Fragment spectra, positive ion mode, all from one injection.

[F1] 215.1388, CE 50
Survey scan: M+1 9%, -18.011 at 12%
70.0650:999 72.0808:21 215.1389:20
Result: [M+H]+ of C10H18N2O3; a weak lead is H-Pro-Val-OH, CC(C)C(NC(=O)C1CCCN1)C(=O)O or something close to it. Class: Carboxylic acids and derivatives. Estimated probability 0.68. Observed at 1071 s.
Peak formulas, by exact mass: m/z 70.0650 C4H8N+ (loss of C6H11NO3); m/z 215.1389 C10H19N2O3+ precursor
Chance of each structure for C10H18N2O3 [M+H]+: H-Pro-Val-OH, CC(C)C(NC(=O)C1CCCN1)C(=O)O (36%); not listed (64%)

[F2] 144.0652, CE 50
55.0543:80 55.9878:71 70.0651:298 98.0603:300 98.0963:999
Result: Likely formula C6H9NO3 ([M+H]+, ion C6H10NO3+). Some main peaks are unassigned, so the spectrum may be mixed. The spectrum may be mixed. Observed at 1072 s.

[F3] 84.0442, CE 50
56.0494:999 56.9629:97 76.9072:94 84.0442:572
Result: Likely formula C4H5NO ([M+H]+, ion C4H6NO+). Estimated probability 0.85. The spectrum may be mixed. Observed at 1073 s.
Peak formulas, by exact mass: m/z 56.0494 C3H6N+ (loss of CO); m/z 84.0442 C4H6NO+ precursor

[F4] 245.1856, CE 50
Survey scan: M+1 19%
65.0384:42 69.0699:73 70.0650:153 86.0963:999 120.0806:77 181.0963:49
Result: [M+H]+ of C12H24N2O3; a weak lead is H-Leu-Ile-OH, CCC(C)C(NC(=O)C(N)CC(C)C)C(=O)O or something close to it. Class: Carboxylic acids and derivatives. Estimated probability 0.58. Observed at 1073 s.
Peak formulas, by exact mass: m/z 65.0384 C5H5+ (loss of C7H20N2O3); m/z 69.0699 C5H9+ (loss of C7H16N2O3); m/z 70.0650 C4H8N+ (loss of C8H17NO3); m/z 86.0963 C5H12N+ (loss of C7H13NO3); m/z 120.0806 C8H10N+ (loss of C4H15NO3)

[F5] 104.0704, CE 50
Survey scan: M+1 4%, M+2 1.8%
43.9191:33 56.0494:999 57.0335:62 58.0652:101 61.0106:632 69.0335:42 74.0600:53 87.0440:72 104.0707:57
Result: Likely formula C4H9NO2 ([M+H]+, ion C4H10NO2+). Estimated probability 0.86. Observed at 1073 s.
Peak formulas, by exact mass: m/z 56.0494 C3H6N+ (loss of CH4O2); m/z 57.0335 C3H5O+ (loss of CH5NO); m/z 58.0652 C3H8N+ (loss of CH2O2); m/z 69.0335 C4H5O+ (loss of H2O + NH3); m/z 74.0600 C3H8NO+ (loss of CH2O); m/z 87.0440 C4H7O2+ (loss of NH3); m/z 104.0707 C4H10NO2+ precursor
Chance of each structure for C4H9NO2 [M+H]+: (3-aminooxetan-3-yl)methanol, NC1(CO)COC1 (11%); not listed (89%)

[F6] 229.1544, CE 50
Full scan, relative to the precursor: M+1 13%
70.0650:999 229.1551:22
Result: Likely formula C11H20N2O3 ([M+H]+, ion C11H21N2O3+). Estimated probability 0.72. Observed at 1071 s.
Peak formulas, by exact mass: m/z 70.0650 C4H8N+ (loss of C7H13NO3); m/z 229.1551 C11H21N2O3+ precursor
Chance of each structure for C11H20N2O3 [M+H]+: Pro-ile, CCC(C)C(NC(=O)C1CCCN1)C(=O)O (15%); not listed (85%)

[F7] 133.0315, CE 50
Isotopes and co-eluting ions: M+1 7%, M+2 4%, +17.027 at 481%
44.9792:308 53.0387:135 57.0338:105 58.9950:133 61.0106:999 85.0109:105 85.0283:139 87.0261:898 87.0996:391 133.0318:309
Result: Likely formula C5H8O2S ([M+H]+, ion C5H9O2S+). Estimated probability 0.73. Observed at 1072 s.
Peak formulas, by exact mass: m/z 44.9792 CHS+ (loss of C4H8O2); m/z 53.0387 C4H5+ (loss of CH4O2S); m/z 57.0338 C3H5O+ (loss of C2H4OS); m/z 58.9950 C2H3S+ (loss of C3H6O2); m/z 61.0106 C2H5S+ (loss of C3H4O2); m/z 85.0109 C4H5S+ (loss of CH4O2); m/z 85.0283 C4H5O2+ (loss of CH4S); m/z 87.0261 C4H7S+ (loss of CH2O2); m/z 133.0318 C5H9O2S+ precursor
Chance of each structure for C5H8O2S [M+H]+: 3-methylsulfanyloxolan-2-one, CSC1CCOC1=O (19%); not listed (81%)

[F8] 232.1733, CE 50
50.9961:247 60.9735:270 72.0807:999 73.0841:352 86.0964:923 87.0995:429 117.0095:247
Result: [M+H]+ of C11H22N2O3; a weak lead is ValylIsoleucine, CCC(C)C(NC(=O)C(N)C(C)C)C(=O)O or something close to it. Class: Carboxylic acids and derivatives. The selected precursor is its M+1 isotope peak. Estimated probability 0.51. Observed at 1072 s.

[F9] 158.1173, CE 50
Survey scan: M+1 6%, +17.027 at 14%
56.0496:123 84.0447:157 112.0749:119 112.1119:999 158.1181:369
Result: Likely formula C8H15NO2 ([M+H]+, ion C8H16NO2+). Class: Carboxylic acids and derivatives. Estimated probability 0.79. Observed at 1072 s.
Peak formulas, by exact mass: m/z 56.0496 C3H6N+ (loss of C5H10O2); m/z 84.0447 C4H6NO+ (loss of C4H10O); m/z 112.0749 C6H10NO+ (loss of C2H6O); m/z 112.1119 C7H14N+ (loss of CH2O2); m/z 158.1181 C8H16NO2+ precursor

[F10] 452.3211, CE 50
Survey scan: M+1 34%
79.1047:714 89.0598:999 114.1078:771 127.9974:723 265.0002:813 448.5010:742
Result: The ion is C22H46NO8+. This scan alone may not settle the call. Some main peaks are unassigned, so the spectrum may be mixed. Observed at 1073 s.

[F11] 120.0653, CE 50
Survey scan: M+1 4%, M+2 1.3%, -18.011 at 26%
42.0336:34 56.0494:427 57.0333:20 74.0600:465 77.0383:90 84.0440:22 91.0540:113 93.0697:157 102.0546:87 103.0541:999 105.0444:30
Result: The ion is C4H10NO3+. Observed at 1072 s.

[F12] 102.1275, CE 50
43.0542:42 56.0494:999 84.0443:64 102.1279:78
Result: The ion is C6H16N+. The spectrum may be mixed. Observed at 1071 s.

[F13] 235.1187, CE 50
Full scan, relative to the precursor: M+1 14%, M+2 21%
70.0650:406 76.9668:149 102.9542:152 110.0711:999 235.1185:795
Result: Likely Cyclo(his-pro), O=C1C(Cc2cnc[nH]2)N=C(O)C2CCCN12 (C11H14N4O2, [M+H]+). Class: Carboxylic acids and derivatives. Estimated probability 0.90. Observed at 1072 s.
Peak formulas, by exact mass: m/z 70.0650 C4H8N+ pyrrolinium (proline/pyrrolidine immonium); m/z 110.0711 C5H8N3+ histidine immonium; m/z 235.1185 C11H15N4O2+ precursor
Chance of each structure for C11H14N4O2 [M+H]+: Cyclo(his-pro), O=C1C(Cc2cnc[nH]2)N=C(O)C2CCCN12 (90%); not listed (10%)

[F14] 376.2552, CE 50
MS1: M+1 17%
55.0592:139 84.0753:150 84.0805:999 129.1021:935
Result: [M+H]+ of C16H33N5O5; a weak lead is Lys-Lys-Thr, CC(O)C(NC(=O)C(CCCCN)NC(=O)C(N)CCCCN)C(=O)O or something close to it. This scan alone may not settle the call. Estimated probability 0.50. Observed at 1073 s.
Peak formulas, by exact mass: m/z 84.0805 C5H10N+; m/z 129.1021 C6H13N2O+
Chance of each structure for C16H33N5O5 [M+H]+: Lys-Lys-Thr, CC(O)C(NC(=O)C(CCCCN)NC(=O)C(N)CCCCN)C(=O)O (29%); threonyllysyllysine, CC(O)C(N)C(=O)NC(CCCCN)C(=O)NC(CCCCN)C(=O)O (7%); lysylthreonyllysine, CC(O)C(NC(=O)C(N)CCCCN)C(=O)NC(CCCCN)C(=O)O (5%); not listed (59%)

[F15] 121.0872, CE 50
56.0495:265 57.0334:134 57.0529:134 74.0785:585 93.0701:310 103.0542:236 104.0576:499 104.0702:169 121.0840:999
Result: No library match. No confident formula. By mass alone: 93.0701 C7H9+, 56.0495 C3H6N+. The spectrum may be mixed. Observed at 1073 s.

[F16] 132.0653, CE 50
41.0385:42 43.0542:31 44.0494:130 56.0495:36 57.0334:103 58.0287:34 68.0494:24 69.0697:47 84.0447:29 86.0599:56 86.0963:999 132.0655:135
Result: The ion is C5H10NO3+. Some main peaks are unassigned, so the spectrum may be mixed. The spectrum may be mixed. Observed at 1072 s.

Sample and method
Sample origin: Escherichia coli
MS platform: Thermo Orbitrap Exploris 240
Time: 2 h
Strain: clinical isolate
Dose: 4x MIC
Material: culture supernatant
Study: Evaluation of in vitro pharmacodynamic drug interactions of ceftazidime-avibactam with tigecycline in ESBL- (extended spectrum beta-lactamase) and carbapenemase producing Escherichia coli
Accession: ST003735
